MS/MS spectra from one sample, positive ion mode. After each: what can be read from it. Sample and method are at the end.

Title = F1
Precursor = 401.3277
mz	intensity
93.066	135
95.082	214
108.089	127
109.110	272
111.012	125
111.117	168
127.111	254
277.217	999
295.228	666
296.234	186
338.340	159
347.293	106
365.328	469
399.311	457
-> Losses from the precursor: 3 H2O to 347.293. Fragments with one fitting formula: 111.117 C8H15+. Elutes at 1707 s.

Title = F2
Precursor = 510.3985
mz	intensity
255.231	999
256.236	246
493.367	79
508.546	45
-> [M+NH4]+ of C26H52O8; a weak lead is CCCCCCCCCCCCCC(=O)OCCOCCOCCOCCOCCOCCO or something close to it. Class: Fatty Acyls. Estimated probability 0.55. Elutes at 1718 s.
Assigned peaks: m/z 255.231 C16H31O2+; m/z 493.367 C26H53O8+ loss of NH3
Ranked candidates for C26H52O8 [M+NH4]+: CCCCCCCCCCCCCC(=O)OCCOCCOCCOCCOCCOCCO 55%; not listed 45%

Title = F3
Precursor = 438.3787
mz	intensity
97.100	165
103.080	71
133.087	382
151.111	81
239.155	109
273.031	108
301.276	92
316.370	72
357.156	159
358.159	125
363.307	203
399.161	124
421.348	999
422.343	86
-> Ion C23H52NO6+, likely [M+NH4]+ of C23H48O6; structure open. This scan alone may not settle the call. Estimated probability 0.77. Elutes at 1718 s.
Assigned peaks: m/z 97.100 C7H13+; m/z 151.111 C10H15O+; m/z 363.307 C20H43O5+ loss of C3H9NO; m/z 421.348 C23H49O6+ loss of NH3; m/z 422.343 C22H48NO6+ loss of CH4
Ranked candidates for C23H48O6 [M+NH4]+: 2-[2-[2-[2-(2-tridecoxyethoxy)ethoxy]ethoxy]ethoxy]ethanol, CCCCCCCCCCCCCOCCOCCOCCOCCOCCO 27%; not listed 73%

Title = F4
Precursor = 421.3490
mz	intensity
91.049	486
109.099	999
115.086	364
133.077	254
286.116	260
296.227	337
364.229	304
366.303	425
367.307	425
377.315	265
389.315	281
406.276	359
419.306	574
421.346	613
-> Fragments with one fitting formula: 115.086 C5H11N2O+. Elutes at 1719 s.

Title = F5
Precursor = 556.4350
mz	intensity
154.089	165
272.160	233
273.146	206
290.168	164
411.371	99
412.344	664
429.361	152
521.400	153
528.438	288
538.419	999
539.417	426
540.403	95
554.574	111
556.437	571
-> Losses from the precursor: H2O to 538.419, CO to 528.438. Elutes at 1725 s.

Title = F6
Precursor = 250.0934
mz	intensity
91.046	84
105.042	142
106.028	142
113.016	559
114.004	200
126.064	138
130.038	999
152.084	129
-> [M+H]+ of C10H11N5O3; best candidate, uncertain: 4-nitro-7-piperazin-1-yl-2,1,3-benzoxadiazole, O=[N+]([O-])c1ccc(N2CCNCC2)c2nonc12. Estimated probability 0.66. Elutes at 1737 s.
Assigned peaks: m/z 106.028 C6H4NO+; m/z 126.064 C5H8N3O+; m/z 130.038 C7H4N3+
Ranked candidates for C10H11N5O3 [M+H]+: 4-nitro-7-piperazin-1-yl-2,1,3-benzoxadiazole, O=[N+]([O-])c1ccc(N2CCNCC2)c2nonc12 66%; not listed 34%

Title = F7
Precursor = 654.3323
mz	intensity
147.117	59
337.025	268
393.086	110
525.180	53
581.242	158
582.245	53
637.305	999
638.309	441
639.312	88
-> Losses from the precursor: NH3 to 637.305. Candidate ion formulas, none certain: C29H52NO15+ (97% of fragment height); C42H44N3O4+ (100% of fragment height). Elutes at 1748 s.

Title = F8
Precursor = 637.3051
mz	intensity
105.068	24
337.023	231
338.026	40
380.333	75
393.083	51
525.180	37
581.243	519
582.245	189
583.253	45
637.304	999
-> Losses from the precursor: C4H8 to 581.243. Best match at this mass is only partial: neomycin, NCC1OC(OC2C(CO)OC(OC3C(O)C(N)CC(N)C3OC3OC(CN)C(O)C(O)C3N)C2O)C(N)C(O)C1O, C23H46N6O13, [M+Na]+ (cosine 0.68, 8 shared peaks). Elutes at 1748 s.

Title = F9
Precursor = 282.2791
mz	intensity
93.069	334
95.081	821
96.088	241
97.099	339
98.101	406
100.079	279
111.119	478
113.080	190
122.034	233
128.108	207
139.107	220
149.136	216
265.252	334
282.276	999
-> Tentative composition C18H36NO+. Possibly formed in the source. Much of the strong signal is not assigned to this ion. Elutes at 1757 s.

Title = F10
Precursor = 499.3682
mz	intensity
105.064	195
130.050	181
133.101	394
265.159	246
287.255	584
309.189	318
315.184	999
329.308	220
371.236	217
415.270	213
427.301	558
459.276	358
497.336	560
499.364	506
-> Fragments with one fitting formula: 105.064 C3H9N2O2+. Elutes at 1765 s.

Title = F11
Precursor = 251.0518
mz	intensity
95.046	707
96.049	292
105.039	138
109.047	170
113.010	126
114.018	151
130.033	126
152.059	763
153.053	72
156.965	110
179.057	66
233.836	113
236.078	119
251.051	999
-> Fragments with one fitting formula: 114.018 C4H4NO3+, 109.047 C3H9O4+. Elutes at 1769 s.

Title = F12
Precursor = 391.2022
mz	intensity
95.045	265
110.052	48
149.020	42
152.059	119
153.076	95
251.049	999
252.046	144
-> Tentative composition C22H32O4P+. This scan alone may not settle the call. Elutes at 1770 s.

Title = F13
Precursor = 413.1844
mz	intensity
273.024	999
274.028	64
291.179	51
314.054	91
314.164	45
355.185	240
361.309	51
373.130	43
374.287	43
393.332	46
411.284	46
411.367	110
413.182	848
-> Tentative composition C22H31NaO4P+. Another ion of the same compound would help confirm this. Elutes at 1771 s.

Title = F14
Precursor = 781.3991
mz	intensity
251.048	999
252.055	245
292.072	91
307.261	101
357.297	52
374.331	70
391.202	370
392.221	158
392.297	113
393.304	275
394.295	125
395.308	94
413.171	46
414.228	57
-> Ion C44H63O8P2+, likely [2M+H]+ of C22H31O4P; structure open. Another ion of the same compound would help confirm this. Estimated probability 0.80. Elutes at 1780 s.
Assigned peaks: m/z 307.261 C20H35O2+; m/z 357.297 C21H41O4+

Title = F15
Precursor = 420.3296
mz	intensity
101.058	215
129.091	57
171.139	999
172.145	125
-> Tentative composition C22H46NO6+. Elutes at 1782 s.

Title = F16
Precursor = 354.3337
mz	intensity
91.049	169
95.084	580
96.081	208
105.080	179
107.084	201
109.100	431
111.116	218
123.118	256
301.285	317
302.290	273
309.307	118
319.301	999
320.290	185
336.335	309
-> Fragments with one fitting formula: 123.118 C9H15+, 111.116 C8H15+. Candidate ion formulas, none certain: C22H44NO2+ (63% of fragment height). Elutes at 1788 s.

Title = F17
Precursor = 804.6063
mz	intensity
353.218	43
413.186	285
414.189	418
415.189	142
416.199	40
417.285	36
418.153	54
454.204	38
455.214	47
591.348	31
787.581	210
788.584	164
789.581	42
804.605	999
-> Ion C40H86NO14+, likely [M+NH4]+ of C40H82O14; structure open. Elutes at 1790 s.

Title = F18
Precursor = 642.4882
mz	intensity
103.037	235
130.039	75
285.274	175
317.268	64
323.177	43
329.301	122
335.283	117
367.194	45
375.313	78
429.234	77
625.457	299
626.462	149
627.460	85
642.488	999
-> Losses from the precursor: NH3 to 625.457. Fragments with one fitting formula: 103.037 C4H7O3+. Elutes at 1790 s.

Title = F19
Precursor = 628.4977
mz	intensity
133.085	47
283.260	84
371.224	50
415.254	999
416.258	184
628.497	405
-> Ion C32H70NO10+, likely [M+NH4]+ of C32H66O10; structure open. Estimated probability 0.88. Elutes at 1793 s.
Assigned peaks: m/z 133.085 C6H13O3+; m/z 283.260 C18H35O2+; m/z 371.224 C16H35O9+; m/z 415.254 C18H39O10+; m/z 628.497 precursor
Ranked candidates for C32H66O10 [M+NH4]+: CCCCCCCCCCCCCCOCCOCCOCCOCCOCCOCCOCCOCCOCCO 39%; CCCCCCCCCCCCC(C)OCCOCCOCCOCCOCCOCCOCCOCCOCCO (in silico) 4%; not listed 57%

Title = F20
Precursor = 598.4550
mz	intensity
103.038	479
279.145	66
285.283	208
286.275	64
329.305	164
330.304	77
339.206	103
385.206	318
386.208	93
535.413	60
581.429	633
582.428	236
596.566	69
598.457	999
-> Losses from the precursor: NH3 to 581.429. Fragments with one fitting formula: 103.038 C4H7O3+. Candidate ion formulas, none certain: C36H60N3O4+ (80% of fragment height). Elutes at 1794 s.

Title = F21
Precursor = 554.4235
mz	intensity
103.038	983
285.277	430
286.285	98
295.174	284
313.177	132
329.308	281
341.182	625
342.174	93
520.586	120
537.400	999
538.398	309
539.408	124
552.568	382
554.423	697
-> Fragments with one fitting formula: 103.038 C4H7O3+. Candidate ion formulas, none certain: C28H60NO9+ (77% of fragment height). Elutes at 1797 s.

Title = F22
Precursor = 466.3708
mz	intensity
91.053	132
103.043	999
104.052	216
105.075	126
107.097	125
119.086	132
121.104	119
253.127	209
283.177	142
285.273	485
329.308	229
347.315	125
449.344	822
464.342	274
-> Losses from the precursor: NH3 to 449.344. Elutes at 1803 s.

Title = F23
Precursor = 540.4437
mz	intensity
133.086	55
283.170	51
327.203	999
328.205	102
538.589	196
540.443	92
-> Ion C28H62NO8+, likely [M+NH4]+ of C28H58O8; structure open. Estimated probability 0.84. Elutes at 1805 s.
Assigned peaks: m/z 327.203 C14H31O8+; m/z 540.443 precursor
Ranked candidates for C28H58O8 [M+NH4]+: CCCCCCCCCCCCCCOCCOCCOCCOCCOCCOCCOCCO 10%; CCCCCCCCCCCCC(C)OCCOCCOCCOCCOCCOCCOCCO (in silico) 4%; not listed 86%

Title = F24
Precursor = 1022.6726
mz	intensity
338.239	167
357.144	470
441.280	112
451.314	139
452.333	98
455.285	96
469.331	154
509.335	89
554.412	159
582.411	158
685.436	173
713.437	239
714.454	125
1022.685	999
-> Tentative composition C52H92N7O13+. Estimated probability 0.59. Elutes at 1807 s.

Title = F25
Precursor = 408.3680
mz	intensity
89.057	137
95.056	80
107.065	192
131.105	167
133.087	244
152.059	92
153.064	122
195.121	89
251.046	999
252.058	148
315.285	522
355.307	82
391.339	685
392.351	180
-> Losses from the precursor: NH3 to 391.339. Elutes at 1818 s.

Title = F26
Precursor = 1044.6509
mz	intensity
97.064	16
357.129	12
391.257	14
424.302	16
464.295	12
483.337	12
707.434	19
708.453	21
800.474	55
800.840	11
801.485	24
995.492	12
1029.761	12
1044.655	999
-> Likely Surfactin B, CC(C)CCCCCCCCC1CC(=O)NC(CCC(=O)O)C(=O)NC(CC(C)C)C(=O)NC(CC(C)C)C(=O)NC(C(C)C)C(=O)NC(CC(=O)O)C(=O)NC(CC(C)C)C(=O)NC(CC(C)C)C(=O)O1 or a close isomer (C52H91N7O13, [M+Na]+). Another ion of the same compound would help confirm this. Estimated probability 0.85. Elutes at 1818 s.
Assigned peaks: m/z 97.064 C6H9O+; m/z 1044.655 precursor

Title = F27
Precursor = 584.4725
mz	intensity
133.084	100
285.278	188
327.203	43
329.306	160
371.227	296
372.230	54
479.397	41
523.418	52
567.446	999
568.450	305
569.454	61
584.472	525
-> [M+NH4]+ of C30H62O9; a weak lead is CCCCCCCCCCCCCCOCCOCCOCCOCCOCCOCCOCCOCCO or something close to it. Estimated probability 0.56. Elutes at 1822 s.
Assigned peaks: m/z 133.084 C6H13O3+; m/z 285.278 C18H37O2+; m/z 327.203 C14H31O8+; m/z 371.227 C16H35O9+; m/z 479.397 C26H55O7+; m/z 523.418 C28H59O8+ loss of C2H7NO; m/z 567.446 C30H63O9+ loss of NH3; m/z 584.472 precursor
Ranked candidates for C30H62O9 [M+NH4]+: CCCCCCCCCCCCCCOCCOCCOCCOCCOCCOCCOCCOCCO 56%; not listed 44%

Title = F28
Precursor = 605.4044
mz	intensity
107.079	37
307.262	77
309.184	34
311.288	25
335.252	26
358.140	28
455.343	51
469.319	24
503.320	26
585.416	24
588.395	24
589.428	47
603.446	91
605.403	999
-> The ion is C30H62KO9+. Another ion of the same compound would help confirm this. Elutes at 1824 s.

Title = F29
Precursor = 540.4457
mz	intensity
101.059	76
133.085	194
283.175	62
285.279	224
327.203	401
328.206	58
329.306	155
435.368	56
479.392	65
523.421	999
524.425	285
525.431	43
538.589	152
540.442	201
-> [M+NH4]+ of C28H58O8; a weak lead is CCCCCCCCCCCCCCOCCOCCOCCOCCOCCOCCOCCO or something close to it. Estimated probability 0.65. Elutes at 1825 s.
Assigned peaks: m/z 101.059 C5H9O2+; m/z 283.175 C12H27O7+; m/z 285.279 C18H37O2+; m/z 327.203 C14H31O8+; m/z 435.368 C24H51O6+; m/z 479.392 C26H55O7+ loss of C2H7NO; m/z 523.421 C28H59O8+ loss of NH3; m/z 540.442 precursor
Ranked candidates for C28H58O8 [M+NH4]+: CCCCCCCCCCCCCCOCCOCCOCCOCCOCCOCCOCCO 65%; not listed 35%

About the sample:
Source: Bacteria (unidentified marine isolate)
Mass spectrometer: micrOTOF-Q II
This injection: method: C18 reverse phase, ESI positive, micrOTOF-Q II; insecticidal activity class: C; medium: A1 liquid medium; extract: ethyl acetate; material: bacterial culture extract
Title: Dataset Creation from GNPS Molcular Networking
Tags: Marine, Bacteria
